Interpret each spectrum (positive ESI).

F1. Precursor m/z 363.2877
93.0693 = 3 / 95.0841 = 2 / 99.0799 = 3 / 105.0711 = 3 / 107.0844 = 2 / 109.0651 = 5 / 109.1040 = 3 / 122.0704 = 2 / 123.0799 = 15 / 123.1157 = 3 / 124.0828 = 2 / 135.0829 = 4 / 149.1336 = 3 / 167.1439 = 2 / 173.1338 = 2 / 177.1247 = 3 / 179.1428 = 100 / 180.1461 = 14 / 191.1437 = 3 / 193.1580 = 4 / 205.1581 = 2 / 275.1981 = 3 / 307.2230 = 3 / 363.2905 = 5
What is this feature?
Ion C23H39O3+, likely [M+H]+ of C23H38O3; structure open. RT = 8.0 min.
Candidates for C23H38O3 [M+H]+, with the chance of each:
- methyl 11-(3,4-dimethyl-5-pentylfuran-2-yl)undec-10-enoate, CCCCCc1oc(C=CCCCCCCCCC(=O)OC)c(C)c1C: 36%
- other: 64%

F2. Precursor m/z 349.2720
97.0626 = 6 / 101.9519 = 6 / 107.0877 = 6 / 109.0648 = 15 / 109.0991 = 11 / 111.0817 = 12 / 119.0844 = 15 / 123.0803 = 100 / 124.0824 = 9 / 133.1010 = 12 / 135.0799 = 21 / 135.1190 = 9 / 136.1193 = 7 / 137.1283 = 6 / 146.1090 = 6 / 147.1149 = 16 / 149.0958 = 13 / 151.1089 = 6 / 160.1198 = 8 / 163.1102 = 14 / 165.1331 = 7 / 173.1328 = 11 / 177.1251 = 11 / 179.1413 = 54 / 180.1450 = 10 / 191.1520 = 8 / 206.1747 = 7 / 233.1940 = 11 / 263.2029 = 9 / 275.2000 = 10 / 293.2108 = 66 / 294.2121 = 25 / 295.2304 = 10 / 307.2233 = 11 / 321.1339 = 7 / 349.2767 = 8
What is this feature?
Best ion formula, uncertain: C22H37O3+. RT = 7.1 min.
Candidates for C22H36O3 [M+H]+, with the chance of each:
- CCCC=Cc1oc(CCCCCCCCCCC(=O)O)c(C)c1C: 14%
- 12,15-Epoxy-13,14-dimethyleicosa-10,12,14-trienoic acid, CCCCCc1oc(C=CCCCCCCCCC(=O)O)c(C)c1C: 6%
- CC(=O)OCC(=CC=O)CCC=C(C)CCC1C(C)CCCC1(C)C: 4%
- other: 76%

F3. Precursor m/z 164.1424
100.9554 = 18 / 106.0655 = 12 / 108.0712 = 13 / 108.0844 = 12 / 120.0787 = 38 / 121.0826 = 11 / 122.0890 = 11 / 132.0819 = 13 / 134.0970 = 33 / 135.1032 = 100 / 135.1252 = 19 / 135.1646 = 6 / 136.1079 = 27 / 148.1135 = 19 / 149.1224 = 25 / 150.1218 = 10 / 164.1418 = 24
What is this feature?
Best ion formula, uncertain: C11H18N+. A better scan would help confirm this. RT = 7.2 min

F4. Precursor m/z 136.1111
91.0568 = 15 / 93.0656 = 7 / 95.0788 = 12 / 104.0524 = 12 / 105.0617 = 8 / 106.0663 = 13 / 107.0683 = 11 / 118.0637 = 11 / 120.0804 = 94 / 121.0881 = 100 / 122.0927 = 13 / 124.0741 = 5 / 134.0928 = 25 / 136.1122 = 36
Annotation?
Best ion formula, uncertain: C9H14N+. A better scan would help confirm this. RT = 8.3 min

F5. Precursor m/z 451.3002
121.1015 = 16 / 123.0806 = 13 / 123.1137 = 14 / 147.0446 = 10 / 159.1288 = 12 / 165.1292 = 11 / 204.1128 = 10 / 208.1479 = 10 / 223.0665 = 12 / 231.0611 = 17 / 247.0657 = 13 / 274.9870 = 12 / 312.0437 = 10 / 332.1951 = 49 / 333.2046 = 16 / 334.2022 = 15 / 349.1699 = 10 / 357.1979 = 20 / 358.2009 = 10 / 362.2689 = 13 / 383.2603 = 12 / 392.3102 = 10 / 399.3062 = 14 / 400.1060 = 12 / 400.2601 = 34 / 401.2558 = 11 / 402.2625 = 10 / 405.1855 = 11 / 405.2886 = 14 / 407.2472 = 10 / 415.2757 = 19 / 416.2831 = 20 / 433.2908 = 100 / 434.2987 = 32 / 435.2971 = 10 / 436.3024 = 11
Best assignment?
Best ion formula, uncertain: C24H44NaO6+. A better scan would help confirm this. RT = 7.2 min

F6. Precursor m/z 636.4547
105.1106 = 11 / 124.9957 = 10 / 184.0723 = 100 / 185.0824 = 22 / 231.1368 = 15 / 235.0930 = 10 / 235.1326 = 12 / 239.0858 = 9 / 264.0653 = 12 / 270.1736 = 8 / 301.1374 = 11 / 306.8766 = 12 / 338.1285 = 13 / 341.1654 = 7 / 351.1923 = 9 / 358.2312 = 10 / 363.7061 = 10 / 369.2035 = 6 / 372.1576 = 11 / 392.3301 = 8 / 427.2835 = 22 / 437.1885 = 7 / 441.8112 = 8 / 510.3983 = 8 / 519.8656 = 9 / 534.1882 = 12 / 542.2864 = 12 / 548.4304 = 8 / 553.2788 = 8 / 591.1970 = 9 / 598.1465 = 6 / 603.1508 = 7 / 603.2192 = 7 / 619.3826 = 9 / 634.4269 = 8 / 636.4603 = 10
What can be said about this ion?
Ion C33H67NO8P+, likely [M+H]+ of C33H66NO8P; structure open. Class: Glycerophospholipids. RT = 7.5 min

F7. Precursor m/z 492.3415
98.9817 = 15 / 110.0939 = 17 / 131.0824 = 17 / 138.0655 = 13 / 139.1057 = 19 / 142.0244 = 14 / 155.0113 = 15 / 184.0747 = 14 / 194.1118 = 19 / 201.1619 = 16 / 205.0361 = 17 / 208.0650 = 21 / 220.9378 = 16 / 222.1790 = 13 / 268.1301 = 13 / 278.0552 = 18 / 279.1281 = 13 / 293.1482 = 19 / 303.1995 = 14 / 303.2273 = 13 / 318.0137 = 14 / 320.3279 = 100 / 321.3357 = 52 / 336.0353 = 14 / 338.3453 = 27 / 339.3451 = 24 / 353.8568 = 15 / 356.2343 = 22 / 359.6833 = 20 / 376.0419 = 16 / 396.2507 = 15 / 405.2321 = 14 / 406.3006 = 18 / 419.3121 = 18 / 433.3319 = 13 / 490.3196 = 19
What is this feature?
Best ion formula, uncertain: C25H51NO6P+. A better scan would help confirm this. RT = 7.1 min

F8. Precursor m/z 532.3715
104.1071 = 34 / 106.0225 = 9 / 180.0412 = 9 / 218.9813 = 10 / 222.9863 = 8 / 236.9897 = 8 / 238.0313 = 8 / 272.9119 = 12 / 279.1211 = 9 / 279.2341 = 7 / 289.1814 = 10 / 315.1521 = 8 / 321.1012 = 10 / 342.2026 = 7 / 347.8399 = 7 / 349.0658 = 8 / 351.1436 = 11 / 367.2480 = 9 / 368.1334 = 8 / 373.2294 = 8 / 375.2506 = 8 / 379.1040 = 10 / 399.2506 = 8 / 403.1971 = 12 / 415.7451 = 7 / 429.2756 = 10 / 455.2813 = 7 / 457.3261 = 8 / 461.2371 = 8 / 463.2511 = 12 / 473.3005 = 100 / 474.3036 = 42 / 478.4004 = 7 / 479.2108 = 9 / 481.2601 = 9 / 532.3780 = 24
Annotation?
Best ion formula, uncertain: C26H56NNaO6P+. Class: Glycerophospholipids. RT = 7.0 min

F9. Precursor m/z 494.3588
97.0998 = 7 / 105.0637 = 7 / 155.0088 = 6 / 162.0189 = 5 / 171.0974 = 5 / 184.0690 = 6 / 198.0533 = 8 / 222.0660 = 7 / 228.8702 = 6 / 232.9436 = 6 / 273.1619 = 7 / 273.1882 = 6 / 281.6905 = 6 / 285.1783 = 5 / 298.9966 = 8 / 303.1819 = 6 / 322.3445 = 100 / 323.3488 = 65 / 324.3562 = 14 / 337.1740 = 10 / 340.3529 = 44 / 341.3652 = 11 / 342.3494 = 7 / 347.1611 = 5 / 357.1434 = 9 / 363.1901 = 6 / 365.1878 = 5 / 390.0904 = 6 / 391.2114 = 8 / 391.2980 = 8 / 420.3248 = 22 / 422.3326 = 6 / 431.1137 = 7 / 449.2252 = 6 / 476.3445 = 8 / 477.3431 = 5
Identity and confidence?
Likely the lipid LPE O-20:1 (C25H52NO6P, [M+H]+). RT = 7.6 min

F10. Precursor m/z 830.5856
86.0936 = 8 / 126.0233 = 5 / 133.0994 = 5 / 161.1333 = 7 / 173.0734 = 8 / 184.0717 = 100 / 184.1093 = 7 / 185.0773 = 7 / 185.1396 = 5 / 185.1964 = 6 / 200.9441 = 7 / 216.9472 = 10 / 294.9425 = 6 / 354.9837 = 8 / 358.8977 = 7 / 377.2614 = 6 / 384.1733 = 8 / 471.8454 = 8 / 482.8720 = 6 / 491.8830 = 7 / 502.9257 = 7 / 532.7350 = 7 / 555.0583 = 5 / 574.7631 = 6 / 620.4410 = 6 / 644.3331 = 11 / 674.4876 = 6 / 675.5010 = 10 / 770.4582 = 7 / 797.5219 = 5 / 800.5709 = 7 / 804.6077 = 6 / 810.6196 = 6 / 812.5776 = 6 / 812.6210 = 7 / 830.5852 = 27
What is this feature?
Best ion formula, uncertain: C45H85NO10P+. RT = 8.2 min

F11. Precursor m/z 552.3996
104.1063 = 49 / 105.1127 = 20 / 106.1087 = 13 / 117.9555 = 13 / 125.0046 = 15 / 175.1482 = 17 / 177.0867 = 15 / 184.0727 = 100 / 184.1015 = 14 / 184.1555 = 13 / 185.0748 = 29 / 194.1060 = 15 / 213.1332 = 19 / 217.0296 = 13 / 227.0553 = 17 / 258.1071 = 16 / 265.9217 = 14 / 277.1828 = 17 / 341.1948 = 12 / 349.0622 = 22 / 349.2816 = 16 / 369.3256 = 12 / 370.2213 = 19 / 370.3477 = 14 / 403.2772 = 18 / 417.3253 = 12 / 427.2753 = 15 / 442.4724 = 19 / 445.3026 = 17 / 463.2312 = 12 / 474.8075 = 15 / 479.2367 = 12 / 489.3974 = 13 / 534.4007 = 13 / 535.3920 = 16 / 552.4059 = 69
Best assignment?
Best ion formula, uncertain: C28H59NO7P+. RT = 7.5 min

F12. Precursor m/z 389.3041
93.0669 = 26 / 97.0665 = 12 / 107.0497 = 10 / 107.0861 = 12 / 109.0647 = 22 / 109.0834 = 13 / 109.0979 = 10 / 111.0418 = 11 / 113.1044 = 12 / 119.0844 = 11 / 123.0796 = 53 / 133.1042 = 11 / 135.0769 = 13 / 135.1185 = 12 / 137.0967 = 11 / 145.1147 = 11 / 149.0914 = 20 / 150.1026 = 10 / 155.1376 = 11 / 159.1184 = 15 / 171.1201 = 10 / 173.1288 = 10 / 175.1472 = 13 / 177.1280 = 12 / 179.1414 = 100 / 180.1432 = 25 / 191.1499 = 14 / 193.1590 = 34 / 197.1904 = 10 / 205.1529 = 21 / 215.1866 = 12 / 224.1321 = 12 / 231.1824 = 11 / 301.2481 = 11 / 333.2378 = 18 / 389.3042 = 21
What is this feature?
Best ion formula, uncertain: C25H41O3+. RT = 8.3 min

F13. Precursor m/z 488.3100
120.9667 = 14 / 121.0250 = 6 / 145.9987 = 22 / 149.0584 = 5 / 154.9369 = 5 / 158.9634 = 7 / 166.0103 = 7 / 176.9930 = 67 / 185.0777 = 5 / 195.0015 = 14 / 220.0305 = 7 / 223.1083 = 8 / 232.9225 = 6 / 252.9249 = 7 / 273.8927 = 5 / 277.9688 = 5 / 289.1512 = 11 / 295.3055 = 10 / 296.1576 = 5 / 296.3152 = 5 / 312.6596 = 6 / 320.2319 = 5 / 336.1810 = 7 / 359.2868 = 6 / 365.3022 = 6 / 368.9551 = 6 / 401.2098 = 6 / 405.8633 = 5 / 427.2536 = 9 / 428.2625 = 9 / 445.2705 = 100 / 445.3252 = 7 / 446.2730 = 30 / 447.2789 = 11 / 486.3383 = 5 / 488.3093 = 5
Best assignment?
Tentatively the lipid LPE O-18:1 (C23H48NO6P, [M+Na]+). RT = 7.0 min

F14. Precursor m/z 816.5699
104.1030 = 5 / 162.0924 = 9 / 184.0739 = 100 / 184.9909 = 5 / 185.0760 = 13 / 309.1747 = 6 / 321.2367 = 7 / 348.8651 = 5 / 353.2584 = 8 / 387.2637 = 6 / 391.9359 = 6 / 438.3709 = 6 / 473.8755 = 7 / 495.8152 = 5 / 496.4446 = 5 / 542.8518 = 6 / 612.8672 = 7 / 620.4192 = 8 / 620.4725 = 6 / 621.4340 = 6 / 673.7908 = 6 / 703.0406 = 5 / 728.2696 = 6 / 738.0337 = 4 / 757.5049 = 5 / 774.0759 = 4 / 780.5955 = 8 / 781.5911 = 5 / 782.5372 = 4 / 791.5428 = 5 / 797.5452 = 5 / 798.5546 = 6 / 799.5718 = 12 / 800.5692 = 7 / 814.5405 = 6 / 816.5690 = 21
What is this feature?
Tentatively the lipid PC 36:3;O2 (C44H82NO10P, [M+H]+). A better scan would help confirm this. RT = 7.7 min

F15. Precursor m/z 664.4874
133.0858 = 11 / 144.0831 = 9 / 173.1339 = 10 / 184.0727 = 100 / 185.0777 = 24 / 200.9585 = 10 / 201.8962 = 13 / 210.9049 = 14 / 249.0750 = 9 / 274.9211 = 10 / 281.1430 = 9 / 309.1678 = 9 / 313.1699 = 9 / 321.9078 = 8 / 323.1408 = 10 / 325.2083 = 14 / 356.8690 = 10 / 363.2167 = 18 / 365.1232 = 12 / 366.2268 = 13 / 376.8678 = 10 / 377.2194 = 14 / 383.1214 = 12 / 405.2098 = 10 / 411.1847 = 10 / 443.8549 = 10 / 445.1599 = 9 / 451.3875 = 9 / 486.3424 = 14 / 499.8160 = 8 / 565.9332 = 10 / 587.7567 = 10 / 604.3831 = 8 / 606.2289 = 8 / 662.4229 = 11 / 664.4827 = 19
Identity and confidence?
Tentatively the lipid PC 27:0 (C35H70NO8P, [M+H]+). RT = 7.9 min

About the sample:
Sample origin: Acropora yongei
Mass spectrometer: maXis
Run details: extract: 70% methanol; material: coral tissue extract; method: C18 UPLC, positive ESI, maXis Q-TOF
Study: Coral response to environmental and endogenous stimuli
